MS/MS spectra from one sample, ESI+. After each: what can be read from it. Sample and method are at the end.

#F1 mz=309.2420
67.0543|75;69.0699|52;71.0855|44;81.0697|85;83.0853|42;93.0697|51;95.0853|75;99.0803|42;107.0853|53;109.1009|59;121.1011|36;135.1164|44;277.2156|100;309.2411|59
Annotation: A weak lead: FA 18:3;O methyl ester, C19H32O3, [M+H]+. It comes off at 643 s.
Fragment ions: 67.0543 C5H7+ | 69.0699 C5H9+ | 71.0855 C5H11+ | 81.0697 C6H9+ | 83.0853 C6H11+ | 93.0697 C7H9+ | 95.0853 C7H11+ | 99.0803 C6H11O+ | 107.0853 C8H11+ | 109.1009 C8H13+ | 121.1011 C9H13+ | 135.1164 C10H15+ | 277.2156 C18H29O2+ loss of CH4O | 309.2411 precursor

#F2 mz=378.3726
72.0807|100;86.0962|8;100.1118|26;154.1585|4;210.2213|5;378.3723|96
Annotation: Ion C25H48NO+, likely [M+H]+ of C25H47NO; structure open. It comes off at 644 s.
Fragment ions: 72.0807 C4H10N+ | 86.0962 C5H12N+ | 100.1118 C6H14N+ | 154.1585 C10H20N+ | 210.2213 C14H28N+ | 378.3723 precursor

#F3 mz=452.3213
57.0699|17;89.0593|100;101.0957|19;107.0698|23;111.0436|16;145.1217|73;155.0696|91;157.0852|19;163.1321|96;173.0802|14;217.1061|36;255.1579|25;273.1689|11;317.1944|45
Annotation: Likely Bis[2-(2-butoxyethoxy)ethyl] hexandioate, CCCCOCCOCCOC(=O)CCCCC(=O)OCCOCCOCCCC (C22H42O8, [M+NH4]+). It comes off at 644 s.
Fragment ions: 57.0699 C4H9+ (*CCCC) | 89.0593 C4H9O2+ | 101.0957 C6H13O+ (*CCOCCCC) | 107.0698 C4H11O3+ | 111.0436 C6H7O2+ | 145.1217 C8H17O2+ (*CCOCCOCCCC) | 155.0696 C8H11O3+ | 157.0852 C8H13O3+ | 163.1321 C8H19O3+ (*OCCOCCOCCCC) | 173.0802 C8H13O4+ | 217.1061 C10H17O5+
Ranked candidates for C22H42O8 [M+NH4]+: Bis[2-(2-butoxyethoxy)ethyl] hexandioate, CCCCOCCOCCOC(=O)CCCCC(=O)OCCOCCOCCCC (71%) | bis[2-(2-butoxyethoxy)ethyl] 2-propylpropanedioate, CCCCOCCOCCOC(=O)C(CCC)C(=O)OCCOCCOCCCC (3%) | something else (26%)

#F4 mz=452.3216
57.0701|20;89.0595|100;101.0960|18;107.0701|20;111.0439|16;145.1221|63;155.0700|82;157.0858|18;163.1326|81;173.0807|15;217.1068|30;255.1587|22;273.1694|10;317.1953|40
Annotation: Likely Bis[2-(2-butoxyethoxy)ethyl] hexandioate, CCCCOCCOCCOC(=O)CCCCC(=O)OCCOCCOCCCC (C22H42O8, [M+NH4]+). It comes off at 657 s.
Fragment ions: 57.0701 C4H9+ (*CCCC) | 89.0595 C4H9O2+ | 101.0960 C6H13O+ (*CCOCCCC) | 107.0701 C4H11O3+ | 111.0439 C6H7O2+ | 145.1221 C8H17O2+ (*CCOCCOCCCC) | 155.0700 C8H11O3+ | 157.0858 C8H13O3+ | 163.1326 C8H19O3+ (*OCCOCCOCCCC) | 173.0807 C8H13O4+ | 217.1068 C10H17O5+
Ranked candidates for C22H42O8 [M+NH4]+: Bis[2-(2-butoxyethoxy)ethyl] hexandioate, CCCCOCCOCCOC(=O)CCCCC(=O)OCCOCCOCCCC (71%) | something else (29%)

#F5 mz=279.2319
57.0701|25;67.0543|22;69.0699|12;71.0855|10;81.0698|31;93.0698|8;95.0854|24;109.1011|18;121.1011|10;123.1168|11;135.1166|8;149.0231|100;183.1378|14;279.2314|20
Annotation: The ion is C18H31O2+. It comes off at 658 s.
Fragment ions: 57.0701 C4H9+ | 67.0543 C5H7+ | 69.0699 C5H9+ | 71.0855 C5H11+ | 81.0698 C6H9+ | 93.0698 C7H9+ | 95.0854 C7H11+ | 109.1011 C8H13+ | 121.1011 C9H13+ | 123.1168 C9H15+ | 135.1166 C10H15+ | 183.1378 C11H19O2+ loss of C7H12 | 279.2314 precursor

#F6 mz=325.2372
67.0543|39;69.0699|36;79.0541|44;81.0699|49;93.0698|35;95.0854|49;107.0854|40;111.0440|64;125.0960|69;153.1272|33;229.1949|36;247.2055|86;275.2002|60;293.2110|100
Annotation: A weak lead: FA 18:3;O2 methyl ester, C19H32O4, [M+H]+. It comes off at 659 s.
Fragment ions: 67.0543 C5H7+ | 69.0699 C5H9+ | 79.0541 C6H7+ | 81.0699 C6H9+ | 93.0698 C7H9+ | 95.0854 C7H11+ | 107.0854 C8H11+ | 111.0440 C6H7O2+ | 125.0960 C8H13O+ | 153.1272 C10H17O+ | 229.1949 C17H25+ loss of C2H8O4 | 247.2055 C17H27O+ loss of C2H6O3 | 275.2002 C18H27O2+ loss of CH6O2 | 293.2110 C18H29O3+ loss of CH4O

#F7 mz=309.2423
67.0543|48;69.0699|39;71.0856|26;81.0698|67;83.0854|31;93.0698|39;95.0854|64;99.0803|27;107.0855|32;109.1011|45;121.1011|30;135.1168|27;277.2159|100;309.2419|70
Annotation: A weak lead: FA 18:3;O methyl ester, C19H32O3, [M+H]+. It comes off at 660 s.
Fragment ions: 67.0543 C5H7+ | 69.0699 C5H9+ | 71.0856 C5H11+ | 81.0698 C6H9+ | 83.0854 C6H11+ | 93.0698 C7H9+ | 95.0854 C7H11+ | 99.0803 C6H11O+ | 107.0855 C8H11+ | 109.1011 C8H13+ | 121.1011 C9H13+ | 135.1168 C10H15+ | 277.2159 C18H29O2+ loss of CH4O | 309.2419 precursor

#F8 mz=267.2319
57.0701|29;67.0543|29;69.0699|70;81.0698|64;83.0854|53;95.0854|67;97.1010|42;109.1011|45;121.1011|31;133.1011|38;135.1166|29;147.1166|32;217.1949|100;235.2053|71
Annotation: The ion is C17H31O2+. It comes off at 662 s.
Fragment ions: 57.0701 C4H9+ | 67.0543 C5H7+ | 69.0699 C5H9+ | 81.0698 C6H9+ | 83.0854 C6H11+ | 95.0854 C7H11+ | 97.1010 C7H13+ | 109.1011 C8H13+ | 121.1011 C9H13+ | 133.1011 C10H13+ | 135.1166 C10H15+ | 217.1949 C16H25+ loss of CH6O2 | 235.2053 C16H27O+ loss of CH4O

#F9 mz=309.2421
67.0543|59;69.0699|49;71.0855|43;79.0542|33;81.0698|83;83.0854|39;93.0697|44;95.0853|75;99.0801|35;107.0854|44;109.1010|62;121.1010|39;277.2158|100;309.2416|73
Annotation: A weak lead: FA 18:3;O methyl ester, C19H32O3, [M+H]+. It comes off at 666 s.
Fragment ions: 67.0543 C5H7+ | 69.0699 C5H9+ | 71.0855 C5H11+ | 79.0542 C6H7+ | 81.0698 C6H9+ | 83.0854 C6H11+ | 93.0697 C7H9+ | 95.0853 C7H11+ | 99.0801 C6H11O+ | 107.0854 C8H11+ | 109.1010 C8H13+ | 121.1010 C9H13+ | 277.2158 C18H29O2+ loss of CH4O | 309.2416 precursor

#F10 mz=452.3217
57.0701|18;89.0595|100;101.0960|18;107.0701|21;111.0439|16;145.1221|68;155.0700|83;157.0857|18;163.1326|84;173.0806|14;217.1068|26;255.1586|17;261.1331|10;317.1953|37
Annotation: Likely Bis[2-(2-butoxyethoxy)ethyl] hexandioate, CCCCOCCOCCOC(=O)CCCCC(=O)OCCOCCOCCCC (C22H42O8, [M+NH4]+). It comes off at 667 s.
Fragment ions: 57.0701 C4H9+ (*CCCC) | 89.0595 C4H9O2+ | 101.0960 C6H13O+ (*CCOCCCC) | 107.0701 C4H11O3+ | 111.0439 C6H7O2+ | 145.1221 C8H17O2+ (*CCOCCOCCCC) | 155.0700 C8H11O3+ | 157.0857 C8H13O3+ | 163.1326 C8H19O3+ (*OCCOCCOCCCC) | 173.0806 C8H13O4+ | 217.1068 C10H17O5+
Ranked candidates for C22H42O8 [M+NH4]+: Bis[2-(2-butoxyethoxy)ethyl] hexandioate, CCCCOCCOCCOC(=O)CCCCC(=O)OCCOCCOCCCC (71%) | something else (29%)

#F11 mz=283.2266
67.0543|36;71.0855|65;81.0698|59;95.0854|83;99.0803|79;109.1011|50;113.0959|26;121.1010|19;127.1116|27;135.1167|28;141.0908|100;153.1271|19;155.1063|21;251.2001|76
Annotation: A weak lead: FA 16:2;O methyl ester, C17H30O3, [M+H]+. It comes off at 670 s.
Fragment ions: 67.0543 C5H7+ | 71.0855 C5H11+ | 81.0698 C6H9+ | 95.0854 C7H11+ | 99.0803 C6H11O+ | 109.1011 C8H13+ | 113.0959 C7H13O+ | 121.1010 C9H13+ | 127.1116 C8H15O+ | 135.1167 C10H15+ | 141.0908 C8H13O2+ | 153.1271 C10H17O+ | 155.1063 C9H15O2+ | 251.2001 C16H27O2+ loss of CH4O

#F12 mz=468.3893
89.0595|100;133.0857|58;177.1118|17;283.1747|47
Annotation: Ion C24H54NO7+, likely [M+NH4]+ of C24H50O7; structure open. Likely class: Organooxygen compounds. It comes off at 670 s.
Fragment ions: 283.1747 C12H27O7+
Ranked candidates for C24H50O7 [M+NH4]+: Hexaethylene glycol monododecyl ether, CCCCCCCCCCCCOCCOCCOCCOCCOCCOCCO (38%) | CCCCCCCCCCC(C)OCCOCCOCCOCCOCCOCCO (in silico) (5%) | something else (57%)

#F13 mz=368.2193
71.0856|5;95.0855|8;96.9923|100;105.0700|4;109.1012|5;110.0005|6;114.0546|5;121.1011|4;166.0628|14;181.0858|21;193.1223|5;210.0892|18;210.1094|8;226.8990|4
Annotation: Small ions: 95.0855 C7H11+. Candidate ion formulas, none certain: C16H35NO6P+ 0.17. It comes off at 672 s.

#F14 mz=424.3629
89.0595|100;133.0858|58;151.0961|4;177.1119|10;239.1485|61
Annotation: Likely Laureth-5, CCCCCCCCCCCCOCCOCCOCCOCCOCCO or a close isomer (C22H46O6, [M+NH4]+). It comes off at 673 s.
Fragment ions: 151.0961 C6H15O4+ | 239.1485 C10H23O6+
Ranked candidates for C22H46O6 [M+NH4]+: Laureth-5, CCCCCCCCCCCCOCCOCCOCCOCCOCCO (49%) | CCCCCCCCCCC(C)OCCOCCOCCOCCOCCO (17%) | CCCCCCCCCC(CC)OCCOCCOCCOCCOCCO (9%) | CCCCCCCC(CCCC)OCCOCCOCCOCCOCCO (4%) | something else (21%)

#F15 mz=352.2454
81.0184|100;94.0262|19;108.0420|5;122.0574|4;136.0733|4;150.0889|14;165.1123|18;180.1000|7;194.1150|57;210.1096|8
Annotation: Ion C18H35NNaO4+, likely [M+Na]+ of C18H35NO4; structure open. It comes off at 675 s.
Fragment ions: 81.0184 CH5O4+ | 94.0262 C3H5NNaO+ | 108.0420 C4H7NNaO+ | 122.0574 C5H9NNaO+ | 136.0733 C6H11NNaO+ | 150.0889 C7H13NNaO+ | 165.1123 C7H17O4+ | 180.1000 C8H15NNaO2+ | 194.1150 C9H17NNaO2+ | 210.1096 C9H17NNaO3+
Ranked candidates for C18H35NO4 [M+Na]+: CCCCCCCCC1OOC(CCCCCCCC(N)=O)O1 (in silico) (19%) | something else (81%)

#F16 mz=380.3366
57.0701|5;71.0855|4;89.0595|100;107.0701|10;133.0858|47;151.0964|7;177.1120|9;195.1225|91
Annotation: Tentatively 3,6,9,12-Tetraoxatetracosan-1-ol, CCCCCCCCCCCCOCCOCCOCCOCCO or a related isomer (C20H42O5, [M+NH4]+). Likely class: Organooxygen compounds. It comes off at 676 s.
Fragment ions: 57.0701 C4H9+ | 71.0855 C5H11+ | 107.0701 C4H11O3+ | 151.0964 C6H15O4+ | 195.1225 C8H19O5+
Ranked candidates for C20H42O5 [M+NH4]+: 3,6,9,12-Tetraoxatetracosan-1-ol, CCCCCCCCCCCCOCCOCCOCCOCCO (69%) | 2-[2-[2-(2-dodecan-2-yloxyethoxy)ethoxy]ethoxy]ethanol, CCCCCCCCCCC(C)OCCOCCOCCOCCO (9%) | 2-[2-[2-(2-dodecan-3-yloxyethoxy)ethoxy]ethoxy]ethanol, CCCCCCCCCC(CC)OCCOCCOCCOCCO (6%) | something else (16%)

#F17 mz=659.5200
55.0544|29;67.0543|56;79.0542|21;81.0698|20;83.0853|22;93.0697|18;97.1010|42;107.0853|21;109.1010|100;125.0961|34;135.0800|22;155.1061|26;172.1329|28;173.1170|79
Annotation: Best ion formula, uncertain: C36H71N2O8+. Another ion of the same compound would help confirm this. It comes off at 678 s.
Fragment ions: 55.0544 C4H7+ | 67.0543 C5H7+ | 79.0542 C6H7+ | 81.0698 C6H9+ | 83.0853 C6H11+ | 93.0697 C7H9+ | 97.1010 C7H13+ | 107.0853 C8H11+ | 109.1010 C8H13+ | 125.0961 C8H13O+ | 135.0800 C9H11O+ | 155.1061 C9H15O2+ | 172.1329 C9H18NO2+ | 173.1170 C9H17O3+

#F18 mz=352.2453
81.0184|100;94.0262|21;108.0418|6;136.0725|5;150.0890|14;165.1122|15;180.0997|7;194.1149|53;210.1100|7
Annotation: Ion C18H35NNaO4+, likely [M+Na]+ of C18H35NO4; structure open. It comes off at 681 s.
Fragment ions: 81.0184 CH5O4+ | 94.0262 C3H5NNaO+ | 108.0418 C4H7NNaO+ | 136.0725 C6H11NNaO+ | 150.0890 C7H13NNaO+ | 165.1122 C7H17O4+ | 180.0997 C8H15NNaO2+ | 194.1149 C9H17NNaO2+ | 210.1100 C9H17NNaO3+
Ranked candidates for C18H35NO4 [M+Na]+: CCCCCCCCC1OOC(CCCCCCCC(N)=O)O1 (in silico) (19%) | something else (81%)

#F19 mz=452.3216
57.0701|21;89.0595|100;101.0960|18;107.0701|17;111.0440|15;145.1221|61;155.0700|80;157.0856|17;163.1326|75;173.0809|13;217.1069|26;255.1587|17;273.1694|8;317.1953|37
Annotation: Likely Bis[2-(2-butoxyethoxy)ethyl] hexandioate, CCCCOCCOCCOC(=O)CCCCC(=O)OCCOCCOCCCC (C22H42O8, [M+NH4]+). It comes off at 683 s.
Fragment ions: 57.0701 C4H9+ (*CCCC) | 89.0595 C4H9O2+ | 101.0960 C6H13O+ (*CCOCCCC) | 107.0701 C4H11O3+ | 111.0440 C6H7O2+ | 145.1221 C8H17O2+ (*CCOCCOCCCC) | 155.0700 C8H11O3+ | 157.0856 C8H13O3+ | 163.1326 C8H19O3+ (*OCCOCCOCCCC) | 173.0809 C8H13O4+ | 217.1069 C10H17O5+
Ranked candidates for C22H42O8 [M+NH4]+: Bis[2-(2-butoxyethoxy)ethyl] hexandioate, CCCCOCCOCCOC(=O)CCCCC(=O)OCCOCCOCCCC (71%) | something else (29%)

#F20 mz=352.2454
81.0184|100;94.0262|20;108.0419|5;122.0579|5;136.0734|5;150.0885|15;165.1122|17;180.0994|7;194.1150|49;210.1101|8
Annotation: Ion C18H35NNaO4+, likely [M+Na]+ of C18H35NO4; structure open. It comes off at 688 s.
Fragment ions: 81.0184 CH5O4+ | 94.0262 C3H5NNaO+ | 108.0419 C4H7NNaO+ | 122.0579 C5H9NNaO+ | 136.0734 C6H11NNaO+ | 150.0885 C7H13NNaO+ | 165.1122 C7H17O4+ | 180.0994 C8H15NNaO2+ | 194.1150 C9H17NNaO2+ | 210.1101 C9H17NNaO3+
Ranked candidates for C18H35NO4 [M+Na]+: CCCCCCCCC1OOC(CCCCCCCC(N)=O)O1 (in silico) (19%) | something else (81%)

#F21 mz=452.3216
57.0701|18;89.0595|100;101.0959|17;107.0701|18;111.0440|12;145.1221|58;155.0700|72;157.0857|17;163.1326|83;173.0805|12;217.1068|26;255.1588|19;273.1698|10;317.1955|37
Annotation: Likely Bis[2-(2-butoxyethoxy)ethyl] hexandioate, CCCCOCCOCCOC(=O)CCCCC(=O)OCCOCCOCCCC (C22H42O8, [M+NH4]+). It comes off at 690 s.
Fragment ions: 57.0701 C4H9+ (*CCCC) | 89.0595 C4H9O2+ | 101.0959 C6H13O+ (*CCOCCCC) | 107.0701 C4H11O3+ | 111.0440 C6H7O2+ | 145.1221 C8H17O2+ (*CCOCCOCCCC) | 155.0700 C8H11O3+ | 157.0857 C8H13O3+ | 163.1326 C8H19O3+ (*OCCOCCOCCCC) | 173.0805 C8H13O4+ | 217.1068 C10H17O5+
Ranked candidates for C22H42O8 [M+NH4]+: Bis[2-(2-butoxyethoxy)ethyl] hexandioate, CCCCOCCOCCOC(=O)CCCCC(=O)OCCOCCOCCCC (71%) | something else (29%)

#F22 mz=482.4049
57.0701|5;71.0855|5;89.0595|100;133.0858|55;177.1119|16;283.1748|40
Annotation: Ion C25H56NO7+, likely [M+NH4]+ of C25H52O7; structure open. Likely class: Organooxygen compounds. It comes off at 691 s.
Fragment ions: 57.0701 C4H9+ | 71.0855 C5H11+ | 283.1748 C12H27O7+
Ranked candidates for C25H52O7 [M+NH4]+: CCCCCCCCCCCCCOCCOCCOCCOCCOCCOCCO (27%) | CCCCCCCCCCCC(C)OCCOCCOCCOCCOCCOCCO (in silico) (8%) | something else (65%)

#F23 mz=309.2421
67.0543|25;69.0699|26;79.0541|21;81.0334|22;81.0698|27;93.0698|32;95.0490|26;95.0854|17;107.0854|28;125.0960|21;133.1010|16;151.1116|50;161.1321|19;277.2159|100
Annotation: Likely the lipid FA 18:3;O methyl ester (C19H32O3, [M+H]+). It comes off at 691 s.
Fragment ions: 67.0543 C5H7+ | 69.0699 C5H9+ | 79.0541 C6H7+ | 81.0334 C5H5O+ | 81.0698 C6H9+ | 93.0698 C7H9+ | 95.0490 C6H7O+ | 95.0854 C7H11+ | 107.0854 C8H11+ | 125.0960 C8H13O+ | 133.1010 C10H13+ | 151.1116 C10H15O+ | 161.1321 C12H17+ | 277.2159 C18H29O2+ loss of CH4O

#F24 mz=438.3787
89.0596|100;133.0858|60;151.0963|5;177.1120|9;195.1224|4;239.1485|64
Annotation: Ion C23H52NO6+, likely [M+NH4]+ of C23H48O6; structure open. Likely class: Organooxygen compounds. It comes off at 693 s.
Fragment ions: 151.0963 C6H15O4+ | 195.1224 C8H19O5+ | 239.1485 C10H23O6+
Ranked candidates for C23H48O6 [M+NH4]+: 2-[2-[2-[2-(2-tridecoxyethoxy)ethoxy]ethoxy]ethoxy]ethanol, CCCCCCCCCCCCCOCCOCCOCCOCCOCCO (20%) | CCCCCCCCCCCC(C)OCCOCCOCCOCCOCCO (in silico) (11%) | something else (69%)

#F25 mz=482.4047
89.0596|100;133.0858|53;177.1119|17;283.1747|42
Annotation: Ion C25H56NO7+, likely [M+NH4]+ of C25H52O7; structure open. Likely class: Organooxygen compounds. It comes off at 696 s.
Fragment ions: 283.1747 C12H27O7+
Ranked candidates for C25H52O7 [M+NH4]+: CCCCCCCCCCCCCOCCOCCOCCOCCOCCOCCO (27%) | CCCCCCCCCCCC(C)OCCOCCOCCOCCOCCOCCO (in silico) (8%) | something else (65%)

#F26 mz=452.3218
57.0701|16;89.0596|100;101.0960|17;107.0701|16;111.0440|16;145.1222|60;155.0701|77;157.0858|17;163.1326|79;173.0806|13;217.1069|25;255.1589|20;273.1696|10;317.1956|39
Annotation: Likely Bis[2-(2-butoxyethoxy)ethyl] hexandioate, CCCCOCCOCCOC(=O)CCCCC(=O)OCCOCCOCCCC (C22H42O8, [M+NH4]+). It comes off at 697 s.
Fragment ions: 57.0701 C4H9+ (*CCCC) | 89.0596 C4H9O2+ | 101.0960 C6H13O+ (*CCOCCCC) | 107.0701 C4H11O3+ | 111.0440 C6H7O2+ | 145.1222 C8H17O2+ (*CCOCCOCCCC) | 155.0701 C8H11O3+ | 157.0858 C8H13O3+ | 163.1326 C8H19O3+ (*OCCOCCOCCCC) | 173.0806 C8H13O4+ | 217.1069 C10H17O5+
Ranked candidates for C22H42O8 [M+NH4]+: Bis[2-(2-butoxyethoxy)ethyl] hexandioate, CCCCOCCOCCOC(=O)CCCCC(=O)OCCOCCOCCCC (71%) | something else (29%)

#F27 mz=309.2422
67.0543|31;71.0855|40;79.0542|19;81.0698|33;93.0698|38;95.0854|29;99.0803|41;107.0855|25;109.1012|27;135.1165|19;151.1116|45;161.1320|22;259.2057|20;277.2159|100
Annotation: Likely the lipid FA 18:3;O methyl ester (C19H32O3, [M+H]+). It comes off at 697 s.
Fragment ions: 67.0543 C5H7+ | 71.0855 C5H11+ | 79.0542 C6H7+ | 81.0698 C6H9+ | 93.0698 C7H9+ | 95.0854 C7H11+ | 99.0803 C6H11O+ | 107.0855 C8H11+ | 109.1012 C8H13+ | 135.1165 C10H15+ | 151.1116 C10H15O+ | 161.1320 C12H17+ | 259.2057 C18H27O+ loss of CH6O2 | 277.2159 C18H29O2+ loss of CH4O

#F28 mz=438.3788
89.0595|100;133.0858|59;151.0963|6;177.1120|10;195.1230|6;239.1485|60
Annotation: Ion C23H52NO6+, likely [M+NH4]+ of C23H48O6; structure open. Likely class: Organooxygen compounds. It comes off at 699 s.
Fragment ions: 151.0963 C6H15O4+ | 195.1230 C8H19O5+ | 239.1485 C10H23O6+
Ranked candidates for C23H48O6 [M+NH4]+: 2-[2-[2-[2-(2-tridecoxyethoxy)ethoxy]ethoxy]ethoxy]ethanol, CCCCCCCCCCCCCOCCOCCOCCOCCOCCO (20%) | CCCCCCCCCCCC(C)OCCOCCOCCOCCOCCO (in silico) (11%) | something else (69%)

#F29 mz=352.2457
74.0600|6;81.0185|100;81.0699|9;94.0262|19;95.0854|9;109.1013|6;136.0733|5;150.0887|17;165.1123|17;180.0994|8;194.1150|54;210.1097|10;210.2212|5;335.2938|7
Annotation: Ion C18H35NNaO4+, likely [M+Na]+ of C18H35NO4; structure open. It comes off at 702 s.
Fragment ions: 74.0600 C3H8NO+ | 81.0185 CH5O4+ | 81.0699 C6H9+ | 94.0262 C3H5NNaO+ | 95.0854 C7H11+ | 109.1013 C8H13+ | 136.0733 C6H11NNaO+ | 150.0887 C7H13NNaO+ | 165.1123 C7H17O4+ | 180.0994 C8H15NNaO2+ | 194.1150 C9H17NNaO2+ | 210.1097 C9H17NNaO3+ | 210.2212 C14H28N+
Ranked candidates for C18H35NO4 [M+Na]+: CCCCCCCCC1OOC(CCCCCCCC(N)=O)O1 (in silico) (19%) | something else (81%)

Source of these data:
Source given for the study: environmental samples
Study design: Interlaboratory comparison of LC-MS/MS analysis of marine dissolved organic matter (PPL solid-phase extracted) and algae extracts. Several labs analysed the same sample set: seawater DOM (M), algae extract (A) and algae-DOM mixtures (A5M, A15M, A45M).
This injection: method: laboratory 16; material: algae extract; extract: PPL solid-phase extraction
Project: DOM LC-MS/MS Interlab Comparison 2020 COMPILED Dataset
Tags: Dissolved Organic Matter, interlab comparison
